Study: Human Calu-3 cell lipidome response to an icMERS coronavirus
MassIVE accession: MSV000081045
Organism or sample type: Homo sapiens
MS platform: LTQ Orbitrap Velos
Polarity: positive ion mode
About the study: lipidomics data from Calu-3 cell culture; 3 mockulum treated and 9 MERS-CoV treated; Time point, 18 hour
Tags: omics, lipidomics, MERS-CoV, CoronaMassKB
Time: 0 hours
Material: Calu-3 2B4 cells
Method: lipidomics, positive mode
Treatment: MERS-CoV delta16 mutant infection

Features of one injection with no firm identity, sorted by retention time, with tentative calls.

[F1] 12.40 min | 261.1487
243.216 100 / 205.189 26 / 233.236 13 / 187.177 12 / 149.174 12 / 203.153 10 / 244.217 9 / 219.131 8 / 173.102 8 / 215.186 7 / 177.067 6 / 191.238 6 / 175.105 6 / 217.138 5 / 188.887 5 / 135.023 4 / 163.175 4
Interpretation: Composition C16H21O3+; not identified further. This scan alone may not settle the call. Some main peaks are unassigned, so the spectrum may be mixed.

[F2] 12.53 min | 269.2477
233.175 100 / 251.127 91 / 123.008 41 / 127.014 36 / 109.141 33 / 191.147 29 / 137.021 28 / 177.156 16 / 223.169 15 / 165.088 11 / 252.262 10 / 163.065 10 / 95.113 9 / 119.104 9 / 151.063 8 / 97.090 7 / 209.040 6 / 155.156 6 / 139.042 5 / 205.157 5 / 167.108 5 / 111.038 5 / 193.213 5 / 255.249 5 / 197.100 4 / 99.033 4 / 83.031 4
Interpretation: Composition C17H33O2+; not identified further. This scan alone may not settle the call. Some main peaks are unassigned, so the spectrum may be mixed.

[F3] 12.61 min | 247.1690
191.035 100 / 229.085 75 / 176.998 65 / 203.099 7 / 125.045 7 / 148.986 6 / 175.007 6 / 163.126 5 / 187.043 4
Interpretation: Composition C16H23O2+; not identified further. This scan alone may not settle the call. Some main peaks are unassigned, so the spectrum may be mixed.

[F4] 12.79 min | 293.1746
293.174 100 "precursor" / 128.954 6 / 149.060 5 "C9H9O2+" / 137.096 4 "C9H13O+" / 237.112 4 "C13H17O4+ loss of C4H8" / 123.117 4 "C9H15+" / 109.101 3 "C8H13+" / 275.200 3 / 275.235 3 / 177.128 2 "C12H17O+" / 121.101 2 "C9H13+" / 275.159 2 / 191.106 2 "C12H15O2+" / 149.132 2 "C11H17+" / 163.148 2 "C12H19+" / 209.118 2 "C12H17O3+ loss of C5H8O" / 193.157 2 / 137.133 2 "C10H17+" / 123.080 1 "C8H11O+" / 147.117 1 "C11H15+" / 233.153 1 "C15H21O2+ loss of C2H4O2" / 107.085 1 "C8H11+" / 179.143 1 "C12H19O+" / 151.111 1 "C10H15O+" / 219.139 1 "C14H19O2+ loss of C3H6O2" / 245.853 1 / 219.177 1 / 103.079 1 / 232.139 1 / 137.963 1 / 173.133 1 "C13H17+" / 133.099 1 / 148.997 1
Interpretation: Ion formula probably C17H25O4+.

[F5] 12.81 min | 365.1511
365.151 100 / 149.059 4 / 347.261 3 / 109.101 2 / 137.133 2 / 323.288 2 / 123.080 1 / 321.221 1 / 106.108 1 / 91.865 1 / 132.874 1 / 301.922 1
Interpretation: Ion formula probably C24H22NaO2+. Another ion of the same compound would help confirm this.

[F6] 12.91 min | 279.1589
149.023 100 "C8H5O3+" / 261.222 80 / 109.101 57 "C8H13+" / 123.117 40 "C9H15+" / 137.097 32 "C9H13O+" / 95.085 32 "C7H11+" / 149.060 30 "C9H9O2+" / 121.101 30 "C9H13+" / 221.192 26 / 243.211 25 / 107.086 20 "C8H11+" / 163.149 20 "C12H19+" / 149.133 19 "C11H17+" / 261.185 19 / 177.127 19 "C12H17O+" / 173.133 17 "C13H17+" / 133.101 17 "C10H13+" / 201.046 16 / 135.118 15 "C10H15+" / 159.116 15 "C12H15+" / 125.096 15 "C8H13O+" / 123.081 14 / 139.111 14 / 205.142 14 / 151.148 13 "C11H19+" / 209.157 13 / 167.143 13 "C11H19O+" / 244.853 13 / 203.180 12 / 161.132 12 "C12H17+" / 143.134 12 / 193.159 12 "C13H21O+ loss of C3H2O3" / 153.129 12 / 181.125 11 / 117.104 10 / 160.110 10
Interpretation: Ion C16H23O4+, likely [M+H]+ of C16H22O4; structure open. Likely class: Benzene and substituted derivatives.
Chance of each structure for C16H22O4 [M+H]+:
- Dibutyl phthalate, CCCCOC(=O)c1ccccc1C(=O)OCCCC 0.28
- Diisobutyl phthalate, CC(C)COC(=O)c1ccccc1C(=O)OCC(C)C 0.09
- di-sec-butyl phthalate, CCC(C)OC(=O)c1ccccc1C(=O)OC(C)CC 0.04
- Octyl hydrogen phthalate, CCCCCCCCOC(=O)c1ccccc1C(=O)O 0.03
- Di-tert-butyl phthalate, CC(C)(C)OC(=O)c1ccccc1C(=O)OC(C)(C)C 0.03
- other 0.53

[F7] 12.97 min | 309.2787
109.101 100 "C8H13+" / 123.117 55 "C9H15+" / 309.277 53 "precursor" / 151.148 43 "C11H19+" / 155.107 42 "C9H15O2+" / 149.133 33 "C11H17+" / 113.059 32 "C6H9O2+" / 231.118 31 / 128.954 31 / 95.085 30 "C7H11+" / 137.132 30 "C10H17+" / 233.226 30 "C17H29+ loss of C3H8O2" / 268.893 29 / 291.229 24 / 208.116 22 / 123.081 18 "C8H11O+" / 195.138 17 "C12H19O2+" / 105.070 16 "C8H9+" / 135.116 16 "C10H15+" / 97.101 15 "C7H13+" / 175.147 14 / 111.115 13 / 128.941 12 / 142.817 12
Interpretation: Ion C20H37O2+, likely [M+H]+ of C20H36O2; structure open.

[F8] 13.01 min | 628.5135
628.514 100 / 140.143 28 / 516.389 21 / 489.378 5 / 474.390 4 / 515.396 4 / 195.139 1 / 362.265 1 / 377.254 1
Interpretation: Tentative formulas, best first: C36H70NO7+ (score 0.86, explains 77%). Assuming C36H70NO7+: peaks explained: 516.389 C28H54NO7+, 515.396 C29H55O7+, 489.378 C27H53O7+, 377.254 C19H37O7+, 195.139 C12H19O2+, 140.143 C9H18N+. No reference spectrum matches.

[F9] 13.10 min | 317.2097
317.210 100 "precursor" / 149.060 42 "C9H9O2+" / 135.080 20 "C9H11O+" / 272.201 17 / 261.148 17 "C16H21O3+ loss of C4H8" / 191.107 13 "C12H15O2+" / 299.201 9 "C20H27O2+ loss of H2O" / 151.076 7 "C9H11O2+" / 187.111 7 "C13H15O+" / 243.139 6 "C16H19O2+ loss of C4H10O" / 149.097 6 "C10H13O+" / 195.137 6 "C12H19O2+" / 163.111 6 "C11H15O+" / 153.128 5 "C10H17O+" / 271.205 4 "C19H27O+ loss of CH2O2" / 128.953 4 / 289.213 4 / 177.093 4 / 175.111 4 "C12H15O+" / 149.132 4 "C11H17+" / 109.101 4 "C8H13+" / 95.085 4 "C7H11+" / 189.090 4 / 205.086 3 "C12H13O3+" / 205.124 3 / 219.100 3 / 107.086 3 "C8H11+" / 120.039 3 / 217.123 3 "C14H17O2+" / 201.127 3 "C14H17O+" / 302.129 3 / 259.163 3 / 215.107 3 "C14H15O2+" / 120.910 3 / 287.062 3 / 184.954 3
Interpretation: Ion C20H29O3+, likely [M+H]+ of C20H28O3; structure open.

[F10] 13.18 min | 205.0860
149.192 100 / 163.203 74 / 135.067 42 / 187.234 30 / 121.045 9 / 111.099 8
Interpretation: Ion formula probably C12H13O3+. This scan alone may not settle the call. Some main peaks are unassigned, so the spectrum may be mixed.

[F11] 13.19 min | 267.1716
98.984 100 "H4O4P+" / 155.047 14 "C4H12O4P+" / 224.979 11 / 209.190 6 / 211.110 6 "C8H20O4P+ loss of C4H8"
Interpretation: Likely Tributyl phosphate, CCCCOP(=O)(OCCCC)OCCCC (C12H27O4P, [M+H]+). Likely class: Organic phosphoric acids and derivatives.
Chance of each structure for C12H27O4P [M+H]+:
- Tributyl phosphate, CCCCOP(=O)(OCCCC)OCCCC 0.89
- other 0.11

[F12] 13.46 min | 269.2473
109.101 100 "C8H13+" / 123.117 86 "C9H15+" / 191.180 58 "C14H23+ loss of C3H10O2" / 137.133 54 "C10H17+" / 163.148 41 / 149.133 40 / 233.227 40 "C17H29+ loss of 2 H2O" / 127.112 32 "C8H15O+" / 269.247 31 "precursor" / 95.085 26 "C7H11+" / 111.117 26 "C8H15+" / 135.117 23 "C10H15+" / 151.148 23 "C11H19+" / 177.164 20 / 121.101 19 "C9H13+" / 193.195 18 "C14H25+ loss of C3H8O2" / 97.101 15 "C7H13+" / 128.954 14 / 107.085 13 "C8H11+" / 165.164 8 "C12H21+" / 191.108 8 / 125.096 7 "C8H13O+" / 251.237 6 "C17H31O+ loss of H2O" / 125.133 6 "C9H17+" / 141.127 5 "C9H17O+" / 167.143 5 "C11H19O+" / 147.080 4 / 99.080 4 "C6H11O+"
Interpretation: Ion C17H33O2+, likely [M+H]+ of C17H32O2; structure open.

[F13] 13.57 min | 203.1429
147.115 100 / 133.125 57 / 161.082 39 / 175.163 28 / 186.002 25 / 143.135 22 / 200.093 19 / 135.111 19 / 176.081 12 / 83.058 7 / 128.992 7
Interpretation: Ion formula probably C14H19O+. This scan alone may not settle the call. Some main peaks are unassigned, so the spectrum may be mixed.

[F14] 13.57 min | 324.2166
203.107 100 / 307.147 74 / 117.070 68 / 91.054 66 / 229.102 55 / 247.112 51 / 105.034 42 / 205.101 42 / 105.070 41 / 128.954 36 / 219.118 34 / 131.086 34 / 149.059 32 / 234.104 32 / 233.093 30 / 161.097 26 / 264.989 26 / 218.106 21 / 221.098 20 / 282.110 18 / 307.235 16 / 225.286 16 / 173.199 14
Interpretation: Ion formula probably C18H30NO4+. Some main peaks are unassigned, so the spectrum may be mixed.

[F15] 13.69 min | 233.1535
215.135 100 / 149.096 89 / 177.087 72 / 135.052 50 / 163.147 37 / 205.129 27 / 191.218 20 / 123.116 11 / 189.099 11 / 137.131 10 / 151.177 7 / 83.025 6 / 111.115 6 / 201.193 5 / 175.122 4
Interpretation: Ion formula probably C15H21O2+. Some main peaks are unassigned, so the spectrum may be mixed.

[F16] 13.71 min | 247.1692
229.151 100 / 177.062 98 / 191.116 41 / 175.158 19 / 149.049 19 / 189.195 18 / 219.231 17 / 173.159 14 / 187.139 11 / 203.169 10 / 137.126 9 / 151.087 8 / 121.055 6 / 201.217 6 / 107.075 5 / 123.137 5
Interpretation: Composition C16H23O2+; not identified further. This scan alone may not settle the call. Some main peaks are unassigned, so the spectrum may be mixed.
